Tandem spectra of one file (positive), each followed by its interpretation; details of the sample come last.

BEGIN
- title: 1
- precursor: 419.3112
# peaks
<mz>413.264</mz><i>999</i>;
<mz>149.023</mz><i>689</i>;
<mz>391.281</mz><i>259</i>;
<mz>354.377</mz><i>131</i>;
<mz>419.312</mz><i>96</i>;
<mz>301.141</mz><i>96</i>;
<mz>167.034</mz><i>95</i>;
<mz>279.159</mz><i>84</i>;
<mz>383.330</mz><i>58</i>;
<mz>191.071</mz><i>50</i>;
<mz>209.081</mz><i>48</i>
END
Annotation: Neutral losses: C2H4 to 391.281. Fragment formulas: 391.281 C24H39O4+, 279.159 C16H23O4+, 209.081 C11H13O4+, 191.071 C11H11O3+, 167.034 C8H7O4+, 149.023 C8H5O3+. The ion is C26H43O4+. Much of the strong signal is not assigned to this ion. tR 5.0 min.

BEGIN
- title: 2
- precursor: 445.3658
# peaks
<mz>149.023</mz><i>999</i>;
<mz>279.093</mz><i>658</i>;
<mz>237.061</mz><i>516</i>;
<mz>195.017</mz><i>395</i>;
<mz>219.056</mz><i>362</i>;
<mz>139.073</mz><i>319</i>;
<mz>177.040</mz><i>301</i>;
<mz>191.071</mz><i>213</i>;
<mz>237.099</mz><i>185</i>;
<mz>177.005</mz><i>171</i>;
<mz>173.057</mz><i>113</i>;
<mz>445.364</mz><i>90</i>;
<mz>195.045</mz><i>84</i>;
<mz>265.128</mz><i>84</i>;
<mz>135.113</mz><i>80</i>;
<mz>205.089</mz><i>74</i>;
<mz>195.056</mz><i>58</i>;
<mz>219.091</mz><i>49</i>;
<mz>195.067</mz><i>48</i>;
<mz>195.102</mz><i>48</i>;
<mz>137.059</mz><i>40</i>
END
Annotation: Peaks explained: 195.102 C11H15O3+, 191.071 C11H11O3+, 149.023 C8H5O3+, 137.059 C8H9O2+. Tentative composition C29H49O3+. Much of the strong signal is not assigned to this ion. tR 5.1 min.

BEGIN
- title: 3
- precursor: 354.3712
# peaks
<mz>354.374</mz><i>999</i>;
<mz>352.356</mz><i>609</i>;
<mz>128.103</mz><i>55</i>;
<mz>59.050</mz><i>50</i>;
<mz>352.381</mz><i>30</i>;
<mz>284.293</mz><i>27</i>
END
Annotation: Main product ions: 284.293 C18H38NO+, 59.050 C3H7O+. Tentative composition C23H48NO+. tR 5.0 min.

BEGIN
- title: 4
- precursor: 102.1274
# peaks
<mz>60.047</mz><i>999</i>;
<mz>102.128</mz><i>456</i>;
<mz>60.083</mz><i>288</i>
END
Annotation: Tentative composition C6H16N+. Much of the strong signal is not assigned to this ion. tR 5.1 min.

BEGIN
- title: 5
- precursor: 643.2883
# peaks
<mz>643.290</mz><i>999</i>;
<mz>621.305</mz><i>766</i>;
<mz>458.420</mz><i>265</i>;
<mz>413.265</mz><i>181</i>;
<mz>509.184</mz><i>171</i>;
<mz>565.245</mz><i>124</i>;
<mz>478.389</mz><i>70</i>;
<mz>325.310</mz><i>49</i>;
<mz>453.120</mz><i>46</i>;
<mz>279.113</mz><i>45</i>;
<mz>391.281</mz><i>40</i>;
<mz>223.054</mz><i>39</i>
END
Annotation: Neutral losses: C6H6 to 565.245. Tentative composition C33H50NaO7P2+. This ion alone may not settle the call. tR 5.0 min.

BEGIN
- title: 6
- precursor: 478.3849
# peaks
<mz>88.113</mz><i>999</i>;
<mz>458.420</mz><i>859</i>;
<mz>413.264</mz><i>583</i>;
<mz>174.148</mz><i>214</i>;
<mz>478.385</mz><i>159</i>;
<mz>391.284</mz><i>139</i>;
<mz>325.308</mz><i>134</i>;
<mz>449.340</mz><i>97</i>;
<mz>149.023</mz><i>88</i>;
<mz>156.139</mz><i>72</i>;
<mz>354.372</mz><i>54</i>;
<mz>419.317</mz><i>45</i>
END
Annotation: Tentative composition C29H52NO4+. A better scan would help confirm this. Estimated probability 0.66. tR 5.0 min.

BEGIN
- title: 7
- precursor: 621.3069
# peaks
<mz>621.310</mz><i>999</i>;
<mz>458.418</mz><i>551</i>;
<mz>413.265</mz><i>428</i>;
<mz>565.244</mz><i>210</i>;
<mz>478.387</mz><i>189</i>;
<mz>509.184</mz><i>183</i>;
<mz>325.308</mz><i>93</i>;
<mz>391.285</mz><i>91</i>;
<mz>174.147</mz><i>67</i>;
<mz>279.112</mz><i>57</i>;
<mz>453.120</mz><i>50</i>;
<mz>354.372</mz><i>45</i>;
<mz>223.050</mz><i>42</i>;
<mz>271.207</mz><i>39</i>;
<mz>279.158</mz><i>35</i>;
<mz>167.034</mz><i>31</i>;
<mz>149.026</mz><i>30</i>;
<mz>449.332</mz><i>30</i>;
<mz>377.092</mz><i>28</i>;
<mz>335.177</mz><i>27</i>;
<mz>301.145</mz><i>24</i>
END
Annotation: Neutral losses: C4H8 to 565.244. Main product ions: 565.244 C29H43O7P2+, 509.184 C25H35O7P2+, 453.120 C21H27O7P2+, 391.285 C24H39O4+, 325.308 C21H41O2+, 271.207 C19H27O+. Tentative composition C33H51O7P2+. tR 5.0 min.

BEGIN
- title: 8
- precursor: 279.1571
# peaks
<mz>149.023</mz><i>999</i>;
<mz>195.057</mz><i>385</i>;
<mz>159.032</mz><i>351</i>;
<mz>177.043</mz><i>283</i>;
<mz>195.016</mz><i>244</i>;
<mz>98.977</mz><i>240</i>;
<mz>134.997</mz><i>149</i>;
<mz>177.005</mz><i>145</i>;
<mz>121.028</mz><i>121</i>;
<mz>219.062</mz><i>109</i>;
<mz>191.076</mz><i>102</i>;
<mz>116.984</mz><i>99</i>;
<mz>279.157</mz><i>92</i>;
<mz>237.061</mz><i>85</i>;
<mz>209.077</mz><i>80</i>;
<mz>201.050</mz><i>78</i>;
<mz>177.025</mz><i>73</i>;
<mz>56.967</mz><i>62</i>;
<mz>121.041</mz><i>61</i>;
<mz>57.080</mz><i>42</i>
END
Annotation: Peaks explained: 149.023 C8H5O3+, 121.028 C7H5O2+. [M+H]+ of C16H22O4; a weak lead is Diisobutyl phthalate, CC(C)COC(=O)c1ccccc1C(=O)OCC(C)C or something close to it. Much of the strong signal is not assigned to this ion. tR 5.1 min.

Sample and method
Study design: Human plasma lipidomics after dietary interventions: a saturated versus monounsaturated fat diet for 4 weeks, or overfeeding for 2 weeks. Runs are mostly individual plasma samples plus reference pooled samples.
Sample metadata: run type: pooled QC
Project: Metabolomics Workbench ST000668 - GNPS - Diet manipulation on the lipidome
